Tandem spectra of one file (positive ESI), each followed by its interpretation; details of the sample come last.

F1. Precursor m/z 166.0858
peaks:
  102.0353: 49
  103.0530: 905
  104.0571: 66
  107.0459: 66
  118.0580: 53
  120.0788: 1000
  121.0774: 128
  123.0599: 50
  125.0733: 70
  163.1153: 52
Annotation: Ion formula probably C9H12NO2+. A better scan would help confirm this. RT 0.4 min.

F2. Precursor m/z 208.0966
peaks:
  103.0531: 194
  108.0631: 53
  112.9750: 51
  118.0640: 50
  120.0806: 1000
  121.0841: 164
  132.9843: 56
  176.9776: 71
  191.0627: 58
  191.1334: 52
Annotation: Likely N-acetylphenylalanine, CC(=O)NC(Cc1ccccc1)C(=O)O (C11H13NO3, [M+H]+). Class: Carboxylic acids and derivatives. A better scan would help confirm this. Estimated probability 0.77. RT 2.9 min.
Peak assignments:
- m/z 120.0806 C8H10N+ phenylalanine immonium
- m/z 118.0640 C8H8N+ loss of C3H6O3
- m/z 103.0531 C8H7+
Ranked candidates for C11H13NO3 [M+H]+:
- N-acetylphenylalanine, CC(=O)NC(Cc1ccccc1)C(=O)O, p=77%
- other, p=23%

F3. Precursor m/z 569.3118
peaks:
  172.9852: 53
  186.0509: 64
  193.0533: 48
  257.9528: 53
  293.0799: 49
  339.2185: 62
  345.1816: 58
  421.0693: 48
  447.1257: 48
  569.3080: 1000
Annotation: Ion formula probably C24H50NaO13+. This ion alone may not settle the call. RT 3.2 min.

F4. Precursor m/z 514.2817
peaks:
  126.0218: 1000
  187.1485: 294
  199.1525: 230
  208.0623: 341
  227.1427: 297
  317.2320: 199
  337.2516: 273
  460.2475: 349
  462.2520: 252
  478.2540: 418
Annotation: Likely formula C26H43NO7S ([M+H]+, ion C26H44NO7S+). Class: Steroids and steroid derivatives. Estimated probability 0.82. RT 3.9 min.
Peak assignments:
- m/z 462.2520 C22H40NO7S+ loss of C4H4
- m/z 337.2516 C24H33O+
- m/z 227.1427 C16H19O+
- m/z 208.0623 C7H14NO4S+
- m/z 199.1525 C12H23S+
- m/z 187.1485 C14H19+
- m/z 126.0218 C2H8NO3S+
Ranked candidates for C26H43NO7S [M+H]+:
- 7-oxo-taurodeoxycholate, CC(CCC(=O)NCCS(=O)(=O)O)C1CCC2C3C(=O)CC4CC(O)CCC4(C)C3CC(O)C12C, p=18%
- CC(CCC(=O)NCCS(=O)(=O)O)C1CCC2C3C(=O)C(O)C4CC(O)CCC4(C)C3CCC12C (in silico), p=3%
- other, p=79%

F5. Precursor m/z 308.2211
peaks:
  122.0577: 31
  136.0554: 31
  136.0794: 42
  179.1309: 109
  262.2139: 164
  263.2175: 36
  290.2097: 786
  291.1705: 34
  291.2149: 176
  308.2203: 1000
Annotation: Likely formula C18H29NO3 ([M+H]+, ion C18H30NO3+). A better scan would help confirm this. Estimated probability 0.71. RT 4.0 min.
Peak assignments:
- m/z 308.2203 C18H30NO3+ (precursor)
- m/z 290.2097 C18H28NO2+ loss of H2O
- m/z 262.2139 C17H28NO+ loss of CH2O2
Ranked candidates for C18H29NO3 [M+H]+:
- O=C(O)CC1(CN2CC3(CCCCC3)CC2=O)CCCCC1, p=25%
- other, p=75%

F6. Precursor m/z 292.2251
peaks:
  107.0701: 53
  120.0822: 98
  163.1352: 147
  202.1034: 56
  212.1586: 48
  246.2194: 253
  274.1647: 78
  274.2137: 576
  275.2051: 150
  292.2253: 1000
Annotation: Likely formula C18H29NO2 ([M+H]+, ion C18H30NO2+). A better scan would help confirm this. Estimated probability 0.79. RT 4.0 min.
Peak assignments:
- m/z 292.2253 C18H30NO2+ (precursor)
- m/z 274.2137 C18H28NO+ loss of H2O
- m/z 246.2194 C17H28N+ loss of CH2O2
- m/z 120.0822 C8H10N+

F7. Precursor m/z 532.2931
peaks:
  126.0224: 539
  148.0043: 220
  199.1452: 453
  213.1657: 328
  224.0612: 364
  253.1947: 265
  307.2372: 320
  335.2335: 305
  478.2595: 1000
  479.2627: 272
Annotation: Likely formula C26H45NO8S ([M+H]+, ion C26H46NO8S+). Class: Steroids and steroid derivatives. Estimated probability 0.89. RT 4.1 min.
Peak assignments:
- m/z 478.2595 C26H40NO5S+ loss of 3 H2O
- m/z 335.2335 C24H31O+
- m/z 253.1947 C19H25+
- m/z 213.1657 C13H25S+
- m/z 126.0224 C2H8NO3S+
Ranked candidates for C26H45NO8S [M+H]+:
- CC(CC(O)C(=O)NCCS(=O)(=O)O)C1CCC2C3C(O)CC4CC(O)CCC4(C)C3CC(O)C12C, p=45%
- CC(CC(O)C(=O)NCCS(=O)(=O)O)C1CC(O)C2C3C(O)CC4CC(O)CCC4(C)C3CCC12C, p=7%
- other, p=48%

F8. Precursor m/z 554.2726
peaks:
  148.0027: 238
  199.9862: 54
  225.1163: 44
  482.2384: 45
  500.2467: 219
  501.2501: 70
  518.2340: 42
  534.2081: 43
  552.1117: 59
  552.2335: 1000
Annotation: Ion formula probably C26H45NNaO8S+. Much of the strong signal is not assigned to this ion. RT 4.1 min.

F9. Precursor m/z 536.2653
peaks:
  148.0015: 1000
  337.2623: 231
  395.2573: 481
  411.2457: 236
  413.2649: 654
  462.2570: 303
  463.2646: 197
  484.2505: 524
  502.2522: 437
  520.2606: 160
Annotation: Ion formula probably C26H43NNaO7S+. Class: Steroids and steroid derivatives. Estimated probability 0.80. RT 4.2 min.

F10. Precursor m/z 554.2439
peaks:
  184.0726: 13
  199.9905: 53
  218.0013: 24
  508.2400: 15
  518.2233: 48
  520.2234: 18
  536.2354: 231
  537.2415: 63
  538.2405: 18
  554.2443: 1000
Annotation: Ion formula probably C29H36N3O8+. A better scan would help confirm this. Estimated probability 0.74. RT 4.4 min.
Peak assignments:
- m/z 554.2443 C29H36N3O8+ (precursor)
- m/z 536.2354 C29H34N3O7+ loss of H2O
- m/z 518.2233 C29H32N3O6+ loss of 2 H2O
- m/z 508.2400 C28H34N3O6+ loss of CH2O2

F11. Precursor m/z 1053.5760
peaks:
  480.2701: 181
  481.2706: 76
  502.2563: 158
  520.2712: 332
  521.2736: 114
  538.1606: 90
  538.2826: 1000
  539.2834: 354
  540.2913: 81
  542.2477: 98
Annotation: Composition C52H90N2NaO14S2+; not identified further. Much of the strong signal is not assigned to this ion. RT 4.4 min.

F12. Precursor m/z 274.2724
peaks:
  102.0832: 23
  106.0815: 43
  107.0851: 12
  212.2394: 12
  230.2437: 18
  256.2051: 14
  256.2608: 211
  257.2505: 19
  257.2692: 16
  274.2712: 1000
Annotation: Likely formula C16H35NO2 ([M+H]+, ion C16H36NO2+). Estimated probability 0.81. RT 4.7 min.
Peak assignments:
- m/z 274.2712 C16H36NO2+ (precursor)
- m/z 256.2608 C16H34NO+ loss of H2O
Ranked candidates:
- Palmitic acid, CCCCCCCCCCCCCCCC(=O)O as [M+NH4]+, p=10%
- Lauryldiethanolamine, CCCCCCCCCCCCN(CCO)CCO as [M+H]+, p=4%
- other, p=86%

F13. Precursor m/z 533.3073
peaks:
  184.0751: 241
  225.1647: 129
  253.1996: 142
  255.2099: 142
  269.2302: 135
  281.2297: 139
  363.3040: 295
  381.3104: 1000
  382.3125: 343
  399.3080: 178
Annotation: Composition C27H49O8S+; not identified further. A better scan would help confirm this. RT 5.0 min.

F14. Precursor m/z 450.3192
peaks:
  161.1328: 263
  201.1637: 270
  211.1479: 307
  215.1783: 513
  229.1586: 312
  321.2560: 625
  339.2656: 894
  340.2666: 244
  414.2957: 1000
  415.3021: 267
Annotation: Likely Glycoursodeoxycholic acid, CC(CCC(=O)NCC(=O)O)C1CCC2C3C(O)CC4CC(O)CCC4(C)C3CCC12C (C26H43NO5, [M+H]+). Class: Steroids and steroid derivatives. Estimated probability 0.82. RT 5.1 min.
Peak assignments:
- m/z 414.2957 C26H40NO3+ loss of 2 H2O
- m/z 339.2656 C24H35O+
- m/z 321.2560 C24H33+
- m/z 229.1586 C16H21O+
- m/z 215.1783 C16H23+
- m/z 211.1479 C16H19+
- m/z 201.1637 C15H21+
- m/z 161.1328 C12H17+
Ranked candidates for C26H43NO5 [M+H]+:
- Glycoursodeoxycholic acid, CC(CCC(=O)NCC(=O)O)C1CCC2C3C(O)CC4CC(O)CCC4(C)C3CCC12C, p=82%
- glycodeoxycholic acid, CC(CCC(=O)NCC(=O)O)C1CCC2C3CCC4CC(O)CCC4(C)C3CC(O)C12C, p=3%
- other, p=15%

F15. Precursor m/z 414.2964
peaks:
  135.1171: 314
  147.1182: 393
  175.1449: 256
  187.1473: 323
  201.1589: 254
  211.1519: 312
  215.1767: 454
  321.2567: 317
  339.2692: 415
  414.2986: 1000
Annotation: Composition C26H40NO3+; not identified further. Class: Steroids and steroid derivatives. Possibly formed in the source. Estimated probability 1.00. RT 5.1 min.
Peak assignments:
- m/z 414.2986 C26H40NO3+ (precursor)
- m/z 339.2692 C24H35O+ loss of C2H5NO2
- m/z 321.2567 C24H33+ loss of C2H7NO3
- m/z 187.1473 C14H19+
- m/z 135.1171 C10H15+

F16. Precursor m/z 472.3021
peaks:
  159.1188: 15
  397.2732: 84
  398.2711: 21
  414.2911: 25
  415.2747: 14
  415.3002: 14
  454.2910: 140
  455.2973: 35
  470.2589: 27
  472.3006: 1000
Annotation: [M+Na]+ of C26H43NO5; a weak lead is glycodeoxycholic acid, CC(CCC(=O)NCC(=O)O)C1CCC2C3CCC4CC(O)CCC4(C)C3CC(O)C12C or something close to it. Estimated probability 0.58. RT 5.1 min.
Peak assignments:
- m/z 472.3006 C26H43NNaO5+ (precursor)
- m/z 454.2910 C26H41NNaO4+ loss of H2O
- m/z 398.2711 C25H36NO3+ loss of CH7NaO2
Ranked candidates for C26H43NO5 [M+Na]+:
- glycodeoxycholic acid, CC(CCC(=O)NCC(=O)O)C1CCC2C3CCC4CC(O)CCC4(C)C3CC(O)C12C, p=28%
- CC(=O)NC1CCC2(C)C(C1)CC(O)C1C2CC(O)C2(C)C(C(C)CCC(=O)O)CCC12, p=5%
- CNC(=O)OC1CCC2(C)C(CCC3C2CC(O)C2(C)C(C(C)CCC(=O)O)CCC32)C1, p=4%
- Glycohyodeoxycholic acid, CC(CCC(=O)NCC(=O)O)C1CCC2C3CC(O)C4CC(O)CCC4(C)C3CCC12C, p=3%
- other, p=60%

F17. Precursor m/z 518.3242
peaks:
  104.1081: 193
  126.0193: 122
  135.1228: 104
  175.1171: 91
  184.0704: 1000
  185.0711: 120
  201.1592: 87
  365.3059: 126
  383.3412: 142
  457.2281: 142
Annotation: Ion formula probably C26H49NO7P+. RT 5.6 min.

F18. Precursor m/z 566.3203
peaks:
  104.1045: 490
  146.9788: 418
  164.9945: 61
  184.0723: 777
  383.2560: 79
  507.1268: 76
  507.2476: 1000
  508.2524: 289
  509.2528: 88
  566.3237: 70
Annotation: Tentatively the lipid LPC 20:4 (C28H50NO7P, [M+Na]+). Estimated probability 0.56. RT 5.8 min.
Peak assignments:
- m/z 566.3237 C28H50NNaO7P+ (precursor)
- m/z 507.2476 C25H41NaO7P+ loss of C3H9N

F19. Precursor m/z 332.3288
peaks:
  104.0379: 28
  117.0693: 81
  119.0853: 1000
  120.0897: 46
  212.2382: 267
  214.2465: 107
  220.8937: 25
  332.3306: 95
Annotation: Likely dodecyl-[(4-ethylphenyl)methyl]-dimethylazanium, CCCCCCCCCCCC[N+](C)(C)Cc1ccc(CC)cc1 or a close isomer (C23H42N, [M]+). Class: Benzene and substituted derivatives. Estimated probability 0.72. RT 6.0 min.
Peak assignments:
- m/z 332.3306 C23H42N+ (precursor)
- m/z 212.2382 C14H30N+
- m/z 119.0853 C9H11+
- m/z 117.0693 C9H9+
Ranked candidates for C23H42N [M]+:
- dodecyl-[(4-ethylphenyl)methyl]-dimethylazanium, CCCCCCCCCCCC[N+](C)(C)Cc1ccc(CC)cc1, p=72%
- other, p=28%

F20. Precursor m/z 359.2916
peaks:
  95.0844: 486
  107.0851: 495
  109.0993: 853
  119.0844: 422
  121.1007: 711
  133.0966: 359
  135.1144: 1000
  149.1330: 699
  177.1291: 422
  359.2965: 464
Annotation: Composition C24H39O2+; not identified further. A better scan would help confirm this. RT 6.5 min.

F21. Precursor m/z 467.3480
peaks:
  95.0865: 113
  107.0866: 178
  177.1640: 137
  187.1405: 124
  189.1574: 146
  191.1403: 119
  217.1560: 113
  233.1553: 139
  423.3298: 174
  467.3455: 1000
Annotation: Ion formula probably C26H47N2O5+. This ion alone may not settle the call. Estimated probability 0.75. RT 6.5 min.
Peak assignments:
- m/z 467.3455 C26H47N2O5+ (precursor)
- m/z 233.1553 C15H21O2+
- m/z 217.1560 C10H21N2O3+
- m/z 191.1403 C8H19N2O3+
- m/z 177.1640 C13H21+
- m/z 107.0866 C8H11+
- m/z 95.0865 C7H11+

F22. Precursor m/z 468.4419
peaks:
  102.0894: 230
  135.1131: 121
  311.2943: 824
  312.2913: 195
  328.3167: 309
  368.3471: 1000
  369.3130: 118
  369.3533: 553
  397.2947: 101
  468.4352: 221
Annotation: Composition C29H58NO3+; not identified further. A better scan would help confirm this. RT 6.6 min.

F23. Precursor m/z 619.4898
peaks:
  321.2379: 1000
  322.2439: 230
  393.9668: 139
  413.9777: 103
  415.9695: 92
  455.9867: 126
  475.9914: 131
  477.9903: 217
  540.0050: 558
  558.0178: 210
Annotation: Composition C36H68NaO6+; not identified further. Much of the strong signal is not assigned to this ion. RT 6.7 min.

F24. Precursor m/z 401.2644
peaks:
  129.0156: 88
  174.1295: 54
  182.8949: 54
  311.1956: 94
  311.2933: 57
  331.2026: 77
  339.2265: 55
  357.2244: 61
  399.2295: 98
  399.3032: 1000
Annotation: Ion formula probably C23H38NaO4+. A better scan would help confirm this. Much of the strong signal is not assigned to this ion. RT 6.9 min.

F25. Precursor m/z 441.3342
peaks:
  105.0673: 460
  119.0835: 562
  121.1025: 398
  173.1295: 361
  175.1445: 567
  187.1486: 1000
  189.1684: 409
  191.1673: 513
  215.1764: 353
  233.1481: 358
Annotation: Ion formula probably C29H45O3+. Much of the strong signal is not assigned to this ion. RT 6.9 min.

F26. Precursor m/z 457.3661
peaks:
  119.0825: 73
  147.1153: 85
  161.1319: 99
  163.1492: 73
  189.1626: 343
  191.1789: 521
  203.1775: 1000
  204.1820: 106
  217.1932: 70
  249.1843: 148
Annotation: [M+H]+ of C30H48O3; a weak lead is Oleanolic acid, CC1(C)CCC2(C(=O)O)CCC3(C)C(=CCC4C5(C)CCC(O)C(C)(C)C5CCC43C)C2C1 or something close to it. Class: Prenol lipids. Estimated probability 0.69. RT 7.0 min.
Peak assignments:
- m/z 249.1843 C16H25O2+
- m/z 217.1932 C16H25+
- m/z 203.1775 C15H23+
- m/z 191.1789 C14H23+
- m/z 189.1626 C14H21+
- m/z 163.1492 C12H19+
- m/z 161.1319 C12H17+
- m/z 147.1153 C11H15+
Ranked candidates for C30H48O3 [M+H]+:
- Oleanolic acid, CC1(C)CCC2(C(=O)O)CCC3(C)C(=CCC4C5(C)CCC(O)C(C)(C)C5CCC43C)C2C1, p=11%
- Ursolic acid, CC1CCC2(C(=O)O)CCC3(C)C(=CCC4C5(C)CCC(O)C(C)(C)C5CCC43C)C2C1C, p=11%
- Katonic acid, CC1(C(=O)O)CCC2(C)CCC3(C)C(=CCC4C5(C)CCC(O)C(C)(C)C5CCC43C)C2C1, p=7%
- Ursolic acid (Malol), CC1CC(C(=O)O)C2CCC3(C)C(=CCC4C5(C)CCC(O)C(C)(C)C5CCC43C)C2C1C, p=5%
- Oleanolic Acid (Caryophyllin), CC1(C)CC(C(=O)O)C2CCC3(C)C(=CCC4C5(C)CCC(O)C(C)(C)C5CCC43C)C2C1, p=5%
- other, p=61%

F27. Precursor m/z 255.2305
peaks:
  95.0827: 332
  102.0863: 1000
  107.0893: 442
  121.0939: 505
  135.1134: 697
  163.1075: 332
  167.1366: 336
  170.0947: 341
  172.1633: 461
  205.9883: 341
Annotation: Composition C16H31O2+; not identified further. A better scan would help confirm this. Much of the strong signal is not assigned to this ion. RT 7.1 min.

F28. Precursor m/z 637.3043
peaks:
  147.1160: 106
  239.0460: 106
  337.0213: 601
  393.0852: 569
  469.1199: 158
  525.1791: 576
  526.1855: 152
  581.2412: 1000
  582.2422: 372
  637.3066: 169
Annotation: Ion formula probably C33H51O8P2+. Estimated probability 0.58. RT 7.6 min.
Peak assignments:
- m/z 637.3066 C33H51O8P2+ (precursor)
- m/z 581.2412 C29H43O8P2+ loss of C4H8
- m/z 525.1791 C25H35O8P2+
- m/z 469.1199 C21H27O8P2+
- m/z 393.0852 C15H23O8P2+
- m/z 147.1160 C11H15+
Ranked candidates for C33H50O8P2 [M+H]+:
- CC(C)(C)c1ccc(OP2(=O)OCC3(CO2)COP(=O)(Oc2ccc(C(C)(C)C)cc2C(C)(C)C)OC3)c(C(C)(C)C)c1, p=47%
- other, p=53%

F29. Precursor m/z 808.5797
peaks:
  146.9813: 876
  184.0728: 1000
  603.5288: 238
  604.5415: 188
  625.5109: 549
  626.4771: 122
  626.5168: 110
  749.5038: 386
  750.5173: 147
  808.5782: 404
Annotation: Ion formula probably C44H84NNaO8P+. Class: Glycerophospholipids. A better scan would help confirm this. Estimated probability 0.81. RT 8.2 min.
Peak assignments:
- m/z 808.5782 C44H84NNaO8P+ (precursor)
- m/z 749.5038 C41H75NaO8P+ loss of C3H9N
- m/z 146.9813 C2H5NaO4P+

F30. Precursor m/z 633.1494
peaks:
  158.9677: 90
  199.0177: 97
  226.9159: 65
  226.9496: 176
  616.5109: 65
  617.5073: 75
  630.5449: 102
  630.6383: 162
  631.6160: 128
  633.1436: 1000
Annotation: Reads as siloxane background ion. A better scan would help confirm this. Estimated probability 0.93. RT 8.2 min.

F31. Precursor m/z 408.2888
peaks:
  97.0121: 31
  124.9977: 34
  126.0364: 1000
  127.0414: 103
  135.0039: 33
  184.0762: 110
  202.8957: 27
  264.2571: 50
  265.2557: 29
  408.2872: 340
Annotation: Likely formula C24H41NO2S ([M+H]+, ion C24H42NO2S+). A better scan would help confirm this. Estimated probability 0.73. RT 8.5 min.
Peak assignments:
- m/z 126.0364 C6H8NS+

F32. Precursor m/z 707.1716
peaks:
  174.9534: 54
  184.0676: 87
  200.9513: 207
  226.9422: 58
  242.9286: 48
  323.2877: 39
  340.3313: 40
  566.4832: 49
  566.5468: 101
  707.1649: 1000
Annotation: Reads as siloxane background ion. A better scan would help confirm this. Estimated probability 0.93. RT 8.6 min.

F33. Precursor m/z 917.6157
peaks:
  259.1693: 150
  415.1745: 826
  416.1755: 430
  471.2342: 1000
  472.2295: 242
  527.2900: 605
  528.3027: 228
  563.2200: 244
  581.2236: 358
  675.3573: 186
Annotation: [M+H]+ of C56H84O10; best candidate, uncertain: CC(C)(C)c1cc(CCC(=O)OCC(CO)(COC(=O)CCc2cc(C(C)(C)C)c(O)c(C(C)(C)C)c2)COC(=O)CCc2cc(C(C)(C)C)c(O)c(C(C)(C)C)c2)cc(C(C)(C)C)c1O. A better scan would help confirm this. Estimated probability 0.68. RT 8.6 min.
Peak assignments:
- m/z 675.3573 C40H51O9+
- m/z 415.1745 C23H27O7+
- m/z 259.1693 C17H23O2+
Ranked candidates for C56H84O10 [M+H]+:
- CC(C)(C)c1cc(CCC(=O)OCC(CO)(COC(=O)CCc2cc(C(C)(C)C)c(O)c(C(C)(C)C)c2)COC(=O)CCc2cc(C(C)(C)C)c(O)c(C(C)(C)C)c2)cc(C(C)(C)C)c1O, p=68%
- other, p=32%

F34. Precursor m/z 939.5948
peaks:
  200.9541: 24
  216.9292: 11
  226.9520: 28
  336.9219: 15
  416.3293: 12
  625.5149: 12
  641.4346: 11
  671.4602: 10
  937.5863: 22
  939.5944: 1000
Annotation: Ion formula probably C51H88O13P+. A better scan would help confirm this. RT 8.6 min.

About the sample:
Source given for the study: animalia
Instrument: maXis
Preparation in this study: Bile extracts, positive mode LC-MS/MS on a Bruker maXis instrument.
Method: positive mode LC-MS/MS, maXis
Material: bile
Data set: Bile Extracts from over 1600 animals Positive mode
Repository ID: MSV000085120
